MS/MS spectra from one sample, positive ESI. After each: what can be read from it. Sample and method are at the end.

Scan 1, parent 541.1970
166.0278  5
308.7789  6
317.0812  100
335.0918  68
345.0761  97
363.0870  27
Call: Unassigned. Retention time: 1.5 min.

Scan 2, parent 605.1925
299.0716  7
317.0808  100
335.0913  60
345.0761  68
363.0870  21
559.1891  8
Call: Not annotated. Retention time: 1.5 min.

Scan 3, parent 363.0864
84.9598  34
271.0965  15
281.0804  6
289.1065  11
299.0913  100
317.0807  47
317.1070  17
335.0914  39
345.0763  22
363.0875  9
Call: No annotation. Retention time: 1.5 min.

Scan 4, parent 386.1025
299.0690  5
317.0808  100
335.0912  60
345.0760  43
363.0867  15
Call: Unassigned. Retention time: 1.5 min.

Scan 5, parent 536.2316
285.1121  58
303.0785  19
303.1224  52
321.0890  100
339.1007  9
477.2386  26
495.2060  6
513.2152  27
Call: Not annotated. Retention time: 2.0 min.

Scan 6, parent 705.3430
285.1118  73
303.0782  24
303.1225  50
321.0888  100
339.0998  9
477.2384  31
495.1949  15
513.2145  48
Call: Unknown. Retention time: 2.2 min.

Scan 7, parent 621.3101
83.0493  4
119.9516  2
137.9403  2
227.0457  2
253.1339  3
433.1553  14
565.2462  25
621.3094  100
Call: Not annotated. Retention time: 5.6 min.

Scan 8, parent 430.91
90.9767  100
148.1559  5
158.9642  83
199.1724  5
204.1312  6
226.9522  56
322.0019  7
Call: Likely inorganic or metal-containing ion. (p = 0.80). Retention time: 6.0 min.

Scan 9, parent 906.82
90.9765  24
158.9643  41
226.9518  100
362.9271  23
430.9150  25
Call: Likely salt cluster ion: C13H13O26Na14+. (p = 0.90). Retention time: 6.7 min.

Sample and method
Organism or sample type: Bacillus subtilis
Acquired on: Q Exactive
This injection: material: cell-free supernatant; medium: LB
Title: Bacilus subtilis fungus interaction II
